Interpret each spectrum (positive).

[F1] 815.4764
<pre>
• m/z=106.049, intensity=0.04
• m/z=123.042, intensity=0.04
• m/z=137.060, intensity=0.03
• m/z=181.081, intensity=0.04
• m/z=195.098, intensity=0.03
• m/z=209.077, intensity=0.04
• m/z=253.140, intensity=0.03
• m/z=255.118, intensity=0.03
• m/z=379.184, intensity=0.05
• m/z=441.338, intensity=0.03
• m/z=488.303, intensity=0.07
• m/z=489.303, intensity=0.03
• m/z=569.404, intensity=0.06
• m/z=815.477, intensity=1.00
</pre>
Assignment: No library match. No confident formula. RT 6.0 min.

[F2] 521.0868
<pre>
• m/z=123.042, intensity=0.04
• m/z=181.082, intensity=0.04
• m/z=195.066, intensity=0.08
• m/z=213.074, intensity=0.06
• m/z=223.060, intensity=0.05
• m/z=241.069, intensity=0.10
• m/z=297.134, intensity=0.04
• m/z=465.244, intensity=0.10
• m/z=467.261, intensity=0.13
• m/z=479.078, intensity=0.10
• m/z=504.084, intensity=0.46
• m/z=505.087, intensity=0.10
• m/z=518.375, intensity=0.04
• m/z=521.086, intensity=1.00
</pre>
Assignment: Best ion formula, uncertain: C30H17O9+. RT 6.3 min.

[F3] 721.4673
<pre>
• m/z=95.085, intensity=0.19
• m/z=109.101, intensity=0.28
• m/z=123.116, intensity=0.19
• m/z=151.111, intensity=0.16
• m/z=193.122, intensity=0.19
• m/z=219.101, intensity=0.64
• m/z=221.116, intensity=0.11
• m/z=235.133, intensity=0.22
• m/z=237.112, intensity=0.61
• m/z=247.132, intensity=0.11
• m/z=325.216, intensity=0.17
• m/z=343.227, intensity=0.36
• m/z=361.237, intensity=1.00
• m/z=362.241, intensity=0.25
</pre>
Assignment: Best ion formula, uncertain: C44H65O8+. RT 6.2 min.
Annotated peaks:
- 95.085 = C7H11+
- 109.101 = C8H13+
- 123.116 = C9H15+
- 151.111 = C10H15O+
- 193.122 = C12H17O2+
- 219.101 = C13H15O3+
- 221.116 = C13H17O3+
- 235.133 = C14H19O3+
- 237.112 = C13H17O4+
- 247.132 = C15H19O3+
- 325.216 = C22H29O2+
- 343.227 = C22H31O3+
- 361.237 = C22H33O4+

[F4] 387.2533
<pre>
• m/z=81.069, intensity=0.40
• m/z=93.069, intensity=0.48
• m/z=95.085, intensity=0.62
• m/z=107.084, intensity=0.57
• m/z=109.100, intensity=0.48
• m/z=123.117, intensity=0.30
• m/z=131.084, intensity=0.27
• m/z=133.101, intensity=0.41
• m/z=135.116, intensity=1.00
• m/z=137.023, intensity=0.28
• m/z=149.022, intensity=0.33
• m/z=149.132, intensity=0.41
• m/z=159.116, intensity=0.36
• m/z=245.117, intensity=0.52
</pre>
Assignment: Likely formula C24H34O4 ([M+H]+, ion C24H35O4+). RT 6.4 min.
Candidates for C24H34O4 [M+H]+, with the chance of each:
- Bufalin, CC12CCC(O)CC1CCC1C2CCC2(C)C(c3ccc(=O)oc3)CCC12O, p=27%
- Macrolactin N, CC1CCCC=CCCC(=O)CCCC=CC=CC(O)CC=CC=CC(=O)O1, p=5%
- something else, p=68%
Annotated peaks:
- 81.069 = C6H9+
- 93.069 = C7H9+
- 95.085 = C7H11+
- 107.084 = C8H11+
- 109.100 = C8H13+
- 123.117 = C9H15+
- 133.101 = C10H13+
- 135.116 = C10H15+
- 137.023 = C7H5O3+
- 149.022 = C8H5O3+
- 149.132 = C11H17+
- 159.116 = C12H15+
- 245.117 = C15H17O3+

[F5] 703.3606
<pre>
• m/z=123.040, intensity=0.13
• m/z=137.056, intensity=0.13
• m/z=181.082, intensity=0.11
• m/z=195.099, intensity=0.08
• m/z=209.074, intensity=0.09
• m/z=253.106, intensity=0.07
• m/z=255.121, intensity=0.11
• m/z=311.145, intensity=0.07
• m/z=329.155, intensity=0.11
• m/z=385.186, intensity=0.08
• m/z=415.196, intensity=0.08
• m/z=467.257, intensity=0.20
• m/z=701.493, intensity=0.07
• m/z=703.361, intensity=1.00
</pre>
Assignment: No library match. No confident formula. RT 6.6 min.

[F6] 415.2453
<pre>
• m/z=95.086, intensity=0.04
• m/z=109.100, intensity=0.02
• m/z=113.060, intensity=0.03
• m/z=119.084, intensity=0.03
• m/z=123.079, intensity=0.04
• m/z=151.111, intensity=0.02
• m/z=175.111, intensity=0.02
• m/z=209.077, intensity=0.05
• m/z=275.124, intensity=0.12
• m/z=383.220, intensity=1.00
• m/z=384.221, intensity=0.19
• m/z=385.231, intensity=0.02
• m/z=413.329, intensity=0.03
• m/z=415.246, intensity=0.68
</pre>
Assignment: Best ion formula, uncertain: C23H36NaO5+. RT 5.9 min.

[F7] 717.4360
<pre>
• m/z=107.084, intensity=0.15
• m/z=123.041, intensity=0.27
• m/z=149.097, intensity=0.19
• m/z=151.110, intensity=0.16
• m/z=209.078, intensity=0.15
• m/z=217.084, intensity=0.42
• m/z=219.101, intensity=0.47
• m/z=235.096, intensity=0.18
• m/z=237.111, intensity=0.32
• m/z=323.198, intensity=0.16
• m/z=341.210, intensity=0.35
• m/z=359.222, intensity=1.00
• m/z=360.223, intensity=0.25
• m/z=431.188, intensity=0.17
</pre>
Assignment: The ion at 359.222 would be the monomer if this is a proton-bound dimer. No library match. No confident formula. RT 6.2 min.

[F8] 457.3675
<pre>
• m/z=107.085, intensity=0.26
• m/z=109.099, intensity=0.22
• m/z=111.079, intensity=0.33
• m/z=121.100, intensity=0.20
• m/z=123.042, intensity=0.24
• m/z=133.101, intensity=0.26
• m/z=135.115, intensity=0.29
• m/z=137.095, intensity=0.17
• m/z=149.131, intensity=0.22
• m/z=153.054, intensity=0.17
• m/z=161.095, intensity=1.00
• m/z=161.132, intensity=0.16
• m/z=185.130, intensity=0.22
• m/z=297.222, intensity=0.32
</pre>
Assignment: The ion is C30H49O3+. RT 6.1 min.

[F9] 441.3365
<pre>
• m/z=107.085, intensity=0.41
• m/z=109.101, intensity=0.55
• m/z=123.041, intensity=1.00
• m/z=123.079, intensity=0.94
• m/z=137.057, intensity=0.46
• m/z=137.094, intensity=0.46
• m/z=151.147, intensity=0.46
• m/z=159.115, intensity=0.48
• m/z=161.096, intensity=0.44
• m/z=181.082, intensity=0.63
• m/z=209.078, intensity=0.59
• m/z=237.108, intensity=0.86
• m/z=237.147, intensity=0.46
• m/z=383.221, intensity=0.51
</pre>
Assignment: Best ion formula, uncertain: C29H45O3+. Some main peaks are unassigned, so the spectrum may be mixed. RT 6.0 min.

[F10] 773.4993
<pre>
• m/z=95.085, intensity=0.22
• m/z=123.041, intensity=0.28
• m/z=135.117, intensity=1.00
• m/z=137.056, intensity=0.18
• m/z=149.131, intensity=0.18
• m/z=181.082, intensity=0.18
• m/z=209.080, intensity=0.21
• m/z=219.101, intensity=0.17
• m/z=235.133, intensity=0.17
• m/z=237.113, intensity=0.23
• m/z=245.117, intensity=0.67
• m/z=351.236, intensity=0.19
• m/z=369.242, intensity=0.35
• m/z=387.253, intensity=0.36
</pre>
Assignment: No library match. No confident formula. Fragments with one fitting formula: 135.117 C10H15+, 95.085 C7H11+. RT 6.4 min.

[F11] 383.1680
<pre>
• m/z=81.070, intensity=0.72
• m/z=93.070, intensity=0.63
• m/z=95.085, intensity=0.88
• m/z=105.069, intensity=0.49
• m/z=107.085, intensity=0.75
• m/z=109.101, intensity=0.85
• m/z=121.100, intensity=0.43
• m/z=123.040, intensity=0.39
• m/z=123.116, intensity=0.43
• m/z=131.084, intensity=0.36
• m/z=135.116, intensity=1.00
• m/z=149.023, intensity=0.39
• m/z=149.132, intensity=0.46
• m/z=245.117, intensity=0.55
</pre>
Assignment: Best ion formula, uncertain: C19H27O8+. This spectrum alone may not be enough to confirm it. RT 6.4 min.
Annotated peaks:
- 81.070 = C6H9+
- 93.070 = C7H9+
- 95.085 = C7H11+
- 105.069 = C8H9+
- 107.085 = C8H11+
- 109.101 = C8H13+
- 121.100 = C9H13+
- 123.116 = C9H15+
- 131.084 = C10H11+
- 135.116 = C10H15+
- 149.023 = C8H5O3+
- 149.132 = C11H17+
- 245.117 = C15H17O3+

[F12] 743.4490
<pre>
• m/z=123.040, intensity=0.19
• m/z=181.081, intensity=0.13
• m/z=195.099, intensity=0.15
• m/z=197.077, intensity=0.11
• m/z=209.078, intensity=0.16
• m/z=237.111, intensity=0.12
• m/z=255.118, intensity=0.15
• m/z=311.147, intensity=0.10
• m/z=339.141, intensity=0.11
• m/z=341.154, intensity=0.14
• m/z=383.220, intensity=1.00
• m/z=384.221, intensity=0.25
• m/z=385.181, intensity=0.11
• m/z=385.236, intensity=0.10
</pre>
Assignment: Best ion formula, uncertain: C44H64NaO8+. Another ion of the same compound would help confirm this. RT 6.2 min.
Annotated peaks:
- 195.099 = C9H16NaO3+
- 197.077 = C8H14NaO4+
- 209.078 = C9H14NaO4+
- 237.111 = C13H17O4+
- 255.118 = C11H20NaO5+
- 339.141 = C15H24NaO7+
- 341.154 = C24H21O2+
- 385.181 = C17H30NaO8+
- 385.236 = C24H33O4+

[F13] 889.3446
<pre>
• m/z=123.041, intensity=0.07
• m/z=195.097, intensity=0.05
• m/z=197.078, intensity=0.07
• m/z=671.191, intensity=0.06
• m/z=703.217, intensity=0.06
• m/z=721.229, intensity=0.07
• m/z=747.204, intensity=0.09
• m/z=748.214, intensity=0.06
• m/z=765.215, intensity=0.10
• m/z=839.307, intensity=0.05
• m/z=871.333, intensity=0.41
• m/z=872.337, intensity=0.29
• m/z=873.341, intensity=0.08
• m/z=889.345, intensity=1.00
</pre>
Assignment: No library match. No confident formula. Precursor loses H2O to 871.333. RT 6.5 min.

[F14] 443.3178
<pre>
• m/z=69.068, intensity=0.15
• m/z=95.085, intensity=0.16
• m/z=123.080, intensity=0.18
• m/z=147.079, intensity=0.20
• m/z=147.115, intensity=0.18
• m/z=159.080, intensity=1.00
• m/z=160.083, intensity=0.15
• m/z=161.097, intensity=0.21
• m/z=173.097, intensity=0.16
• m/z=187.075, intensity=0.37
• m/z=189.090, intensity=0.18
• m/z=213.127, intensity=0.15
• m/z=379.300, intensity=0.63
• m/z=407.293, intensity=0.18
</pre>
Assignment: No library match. No confident formula. Precursor loses CH2O2 + H2O to 379.300. Fragments with one fitting formula: 95.085 C7H11+. RT 5.9 min.

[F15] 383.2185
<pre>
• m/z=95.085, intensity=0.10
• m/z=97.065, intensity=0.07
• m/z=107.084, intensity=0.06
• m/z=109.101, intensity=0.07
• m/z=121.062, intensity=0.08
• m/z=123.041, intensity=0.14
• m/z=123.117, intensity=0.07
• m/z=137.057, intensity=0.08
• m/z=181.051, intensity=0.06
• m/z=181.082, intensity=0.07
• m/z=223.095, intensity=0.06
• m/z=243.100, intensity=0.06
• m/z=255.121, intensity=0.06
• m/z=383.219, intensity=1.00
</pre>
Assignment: Best ion formula, uncertain: C22H32NaO4+. RT 6.0 min.
Annotated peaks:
- 95.085 = C7H11+
- 97.065 = C6H9O+
- 107.084 = C8H11+
- 109.101 = C8H13+
- 121.062 = C6H10NaO+
- 123.117 = C9H15+
- 137.057 = C6H10NaO2+
- 181.082 = C8H14NaO3+
- 223.095 = C12H15O4+
- 243.100 = C15H15O3+
- 383.219 = C22H32NaO4+ (precursor)

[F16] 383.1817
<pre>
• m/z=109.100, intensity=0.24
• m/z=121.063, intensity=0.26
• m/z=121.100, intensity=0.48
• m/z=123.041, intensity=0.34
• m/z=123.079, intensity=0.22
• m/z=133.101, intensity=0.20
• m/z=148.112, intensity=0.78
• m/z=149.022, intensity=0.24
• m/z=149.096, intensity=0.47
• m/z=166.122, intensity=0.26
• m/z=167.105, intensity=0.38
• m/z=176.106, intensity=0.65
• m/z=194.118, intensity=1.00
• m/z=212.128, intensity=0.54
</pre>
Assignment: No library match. No confident formula. Fragments with one fitting formula: 166.122 C10H16NO+, 148.112 C10H14N+, 133.101 C10H13+, 121.100 C9H13+. RT 5.7 min.

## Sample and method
Species: Mycochaetophora gentianae
Mass spectrometer: impact HD
Preparation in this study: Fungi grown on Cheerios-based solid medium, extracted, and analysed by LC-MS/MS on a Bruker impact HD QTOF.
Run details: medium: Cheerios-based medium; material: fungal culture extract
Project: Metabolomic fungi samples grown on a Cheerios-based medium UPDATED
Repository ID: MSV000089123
